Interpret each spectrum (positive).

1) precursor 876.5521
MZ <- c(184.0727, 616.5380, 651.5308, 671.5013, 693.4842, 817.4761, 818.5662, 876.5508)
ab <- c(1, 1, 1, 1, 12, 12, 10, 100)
ion <- c(NA, NA, NA, NA, NA, "C47H71NaO8P+ loss of C3H9N", NA, "C50H80NNaO8P+ precursor")
-> Ion C50H80NNaO8P+, likely [M+Na]+ of C50H80NO8P; structure open. Estimated probability 0.87. RT 344 s.

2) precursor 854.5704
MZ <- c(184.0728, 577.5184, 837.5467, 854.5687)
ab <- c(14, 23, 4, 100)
ion <- c("C5H15NO4P+", "C37H69O4+", "C43H82O13P+ loss of NH3", "C43H85NO13P+ precursor")
-> Ion formula probably C43H85NO13P+. Estimated probability 0.59. RT 339 s.

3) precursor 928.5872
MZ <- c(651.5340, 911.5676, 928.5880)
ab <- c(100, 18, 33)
ion <- c(NA, "C49H84O13P+ loss of NH3", "C49H87NO13P+ precursor")
-> A weak lead: PI 40:6, C49H83O13P, [M+NH4]+. This scan alone may not settle the call. Estimated probability 0.53. RT 326 s.

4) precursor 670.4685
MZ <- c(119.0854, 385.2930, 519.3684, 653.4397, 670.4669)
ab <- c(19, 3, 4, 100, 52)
ion <- c("C9H11+", NA, "C31H51O6+", "C40H61O7+ loss of NH3", "C40H64NO7+ precursor")
-> Ion C40H64NO7+, likely [M+NH4]+ of C40H60O7; structure open. Estimated probability 0.79. RT 320 s.
Structure candidates for C40H60O7 [M+NH4]+, most likely first: CCCCCCCCCCCCCCCCCC(=O)OCC(O)C1OC(c2ccc(C)cc2)OC2COC(c3ccc(C)cc3)OC21: 30% | CCCCCCCCCCCCCCCCCC(=O)OCC(O)C1OC(c2ccc(C)c(C)c2)OC2COC(c3ccccc3)OC21 (in silico): 3% | CCCCCCCCCCCCCCCC(=O)OCC(O)C1OC(c2ccc(CC)cc2)OC2COC(c3ccc(CC)cc3)OC21 (in silico): 3% | not listed: 64%

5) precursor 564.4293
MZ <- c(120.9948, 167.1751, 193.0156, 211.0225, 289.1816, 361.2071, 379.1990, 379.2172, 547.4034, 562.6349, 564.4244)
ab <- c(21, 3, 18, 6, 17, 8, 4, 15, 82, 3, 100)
ion <- c("C3H5O3S+", NA, "C6H9O5S+", NA, NA, NA, NA, "C18H35O6S+", "C30H59O6S+ loss of NH3", NA, "C30H62NO6S+ precursor")
-> Tentatively Propanoic acid, 3,3'-sulfonylbis-, didodecyl ester, CCCCCCCCCCCCOC(=O)CCS(=O)(=O)CCC(=O)OCCCCCCCCCCCC or a related isomer (C30H58O6S, [M+NH4]+). Estimated probability 0.61. RT 352 s.
Structure candidates for C30H58O6S [M+NH4]+, most likely first: Propanoic acid, 3,3'-sulfonylbis-, didodecyl ester, CCCCCCCCCCCCOC(=O)CCS(=O)(=O)CCC(=O)OCCCCCCCCCCCC: 61% | not listed: 39%

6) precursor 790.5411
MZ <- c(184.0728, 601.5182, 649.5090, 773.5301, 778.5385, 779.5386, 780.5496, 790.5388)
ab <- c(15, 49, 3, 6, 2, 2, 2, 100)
ion <- c("C5H15NO4P+", "C39H69O4+", NA, "C45H76NO7P+•", NA, NA, NA, "C45H77NO8P+ precursor")
-> Ion formula probably C45H77NO8P+. Class: Glycerophospholipids. Estimated probability 0.86. RT 330 s.

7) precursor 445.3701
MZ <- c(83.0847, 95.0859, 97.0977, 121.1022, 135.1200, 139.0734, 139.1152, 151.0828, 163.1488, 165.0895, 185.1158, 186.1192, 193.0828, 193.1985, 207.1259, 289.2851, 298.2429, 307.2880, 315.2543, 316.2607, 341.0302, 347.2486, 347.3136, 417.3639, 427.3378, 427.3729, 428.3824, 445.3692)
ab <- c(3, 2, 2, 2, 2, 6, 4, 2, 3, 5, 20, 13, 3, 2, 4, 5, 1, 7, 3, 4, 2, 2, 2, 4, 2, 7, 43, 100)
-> By mass alone: 163.1488 C12H19+, 121.1022 C9H13+, 83.0847 C6H11+. No formula scored well. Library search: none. RT 329 s.

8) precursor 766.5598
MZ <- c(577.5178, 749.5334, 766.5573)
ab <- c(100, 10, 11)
ion <- c("C37H69O4+", "C40H78O10P+ loss of NH3", "C40H81NO10P+ precursor")
-> Ion C40H81NO10P+, likely [M+NH4]+ of C40H77O10P; structure open. Class: Glycerophospholipids. Estimated probability 0.87. RT 350 s.

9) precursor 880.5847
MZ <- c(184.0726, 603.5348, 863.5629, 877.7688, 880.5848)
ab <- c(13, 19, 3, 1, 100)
ion <- c("C5H15NO4P+", "C39H71O4+", "C45H84O13P+ loss of NH3", NA, "C45H87NO13P+ precursor")
-> Ion formula probably C45H87NO13P+. Class: Glycerophospholipids. Estimated probability 0.86. RT 352 s.

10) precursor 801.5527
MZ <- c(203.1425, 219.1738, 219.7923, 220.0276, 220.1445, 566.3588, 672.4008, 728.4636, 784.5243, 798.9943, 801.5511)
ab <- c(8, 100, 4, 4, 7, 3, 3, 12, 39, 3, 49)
ion <- c("C14H19O+", "C15H23O+", NA, NA, "C12H18N3O+", NA, NA, "C44H62N3O6+ loss of C4H11N", "C48H70N3O6+ loss of NH3", NA, "C48H73N4O6+ precursor")
-> Tentatively Irganox 3114, CC(C)(C)c1cc(Cn2c(=O)n(Cc3cc(C(C)(C)C)c(O)c(C(C)(C)C)c3)c(=O)n(Cc3cc(C(C)(C)C)c(O)c(C(C)(C)C)c3)c2=O)cc(C(C)(C)C)c1O (C48H69N3O6, [M+NH4]+). Class: Benzene and substituted derivatives. Estimated probability 0.66. RT 336 s.
Structure candidates for C48H69N3O6 [M+NH4]+, most likely first: Irganox 3114, CC(C)(C)c1cc(Cn2c(=O)n(Cc3cc(C(C)(C)C)c(O)c(C(C)(C)C)c3)c(=O)n(Cc3cc(C(C)(C)C)c(O)c(C(C)(C)C)c3)c2=O)cc(C(C)(C)C)c1O: 66% | not listed: 34%

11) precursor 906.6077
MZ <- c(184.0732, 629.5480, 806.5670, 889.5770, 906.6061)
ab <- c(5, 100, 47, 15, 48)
ion <- c("C5H15NO4P+", "C41H73O4+", NA, "C47H86O13P+ loss of NH3", "C47H89NO13P+ precursor")
-> Ion formula probably C47H89NO13P+. Class: Glycerophospholipids. Estimated probability 0.89. RT 367 s.

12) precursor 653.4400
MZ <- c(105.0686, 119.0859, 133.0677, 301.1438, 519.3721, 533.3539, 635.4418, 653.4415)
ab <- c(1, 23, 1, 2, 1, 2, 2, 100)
ion <- c(NA, "C9H11+", NA, "C18H21O4+", NA, NA, NA, "C40H61O7+ precursor")
-> Ion formula probably C40H61O7+. This ion alone may not settle the call. Estimated probability 0.75. RT 325 s.

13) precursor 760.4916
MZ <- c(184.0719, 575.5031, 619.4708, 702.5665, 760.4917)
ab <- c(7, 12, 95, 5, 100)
ion <- c("C5H15NO4P+", "C37H67O4+", "C41H63O4+", NA, "C43H71NO8P+ precursor")
-> Ion formula probably C43H71NO8P+. Class: Glycerophospholipids. Estimated probability 0.87. RT 320 s.

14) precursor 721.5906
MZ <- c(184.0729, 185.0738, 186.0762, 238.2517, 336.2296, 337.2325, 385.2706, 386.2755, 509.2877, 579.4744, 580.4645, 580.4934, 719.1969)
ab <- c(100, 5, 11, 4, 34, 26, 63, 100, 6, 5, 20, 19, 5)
ion <- c("C5H15NO4P+", NA, NA, "C16H32N+", NA, NA, NA, NA, NA, "C32H68O6P+", NA, NA, NA)
-> A weak lead: PC O-31:1, C39H78NO7P, [M+NH4]+. Estimated probability 0.58. RT 353 s.

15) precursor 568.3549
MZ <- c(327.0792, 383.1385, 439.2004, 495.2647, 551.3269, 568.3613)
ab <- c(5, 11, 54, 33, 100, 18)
ion <- c("C18H16O4P+", "C22H24O4P+", "C26H32O4P+", "C30H40O4P+ loss of C4H11N", "C34H48O4P+ loss of NH3", NA)
-> Ion C34H51NO4P+, likely [M+NH4]+ of C34H47O4P; structure open. Estimated probability 0.90. RT 337 s.
Structure candidates for C34H47O4P [M+NH4]+, most likely first: bis(2,4-ditert-butylphenyl) phenyl phosphate, CC(C)(C)c1ccc(OP(=O)(Oc2ccccc2)Oc2ccc(C(C)(C)C)cc2C(C)(C)C)c(C(C)(C)C)c1: 22% | CC(C)(C)c1ccc(OP(=O)(Oc2ccc(C(C)(C)C)cc2)Oc2ccc(C(C)(C)C)cc2C(C)(C)C)cc1 (in silico): 12% | not listed: 66%

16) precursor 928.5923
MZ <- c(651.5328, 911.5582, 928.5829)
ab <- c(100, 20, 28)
ion <- c(NA, "C49H84O13P+ loss of NH3", "C49H87NO13P+ precursor")
-> A weak lead: PI 40:6, C49H83O13P, [M+NH4]+. Estimated probability 0.58. RT 349 s.

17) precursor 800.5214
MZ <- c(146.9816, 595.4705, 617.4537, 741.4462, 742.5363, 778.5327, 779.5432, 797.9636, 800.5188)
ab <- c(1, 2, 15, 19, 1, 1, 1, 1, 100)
ion <- c(NA, NA, NA, "C41H67NaO8P+ loss of C3H9N", NA, NA, NA, NA, "C44H76NNaO8P+ precursor")
-> A weak lead: PC 36:6, C44H76NO8P, [M+Na]+. Estimated probability 0.60. RT 330 s.

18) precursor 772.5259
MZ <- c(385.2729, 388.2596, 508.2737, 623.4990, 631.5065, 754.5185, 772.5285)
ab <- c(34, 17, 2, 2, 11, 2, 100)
ion <- c(NA, "C20H39NO4P+", NA, NA, "C43H67O3+", "C45H73NO6P+ loss of H2O", "C45H75NO7P+ precursor")
-> Likely the lipid PE O-40:9 (C45H74NO7P, [M+H]+). Estimated probability 0.72. RT 376 s.

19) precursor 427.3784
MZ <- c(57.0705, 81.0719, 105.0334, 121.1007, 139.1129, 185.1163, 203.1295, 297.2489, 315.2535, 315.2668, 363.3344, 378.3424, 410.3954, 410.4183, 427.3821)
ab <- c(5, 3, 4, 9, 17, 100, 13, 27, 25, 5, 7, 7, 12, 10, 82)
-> Ranked ion formulas (unconfirmed): C26H51O4+ 0.56. Top candidate: [M+H]+ of C26H50O4. If C26H51O4+: peaks explained: 315.2535 C18H35O4+, 185.1163 C10H17O3+, 121.1007 C9H13+, 57.0705 C4H9+. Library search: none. RT 327 s.

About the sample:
Organism: Mus musculus
Sample metadata: health: muscular dystrophy model; genotype: mdx/mTR mutant; material: tibialis anterior skeletal muscle; method: positive mode
Project: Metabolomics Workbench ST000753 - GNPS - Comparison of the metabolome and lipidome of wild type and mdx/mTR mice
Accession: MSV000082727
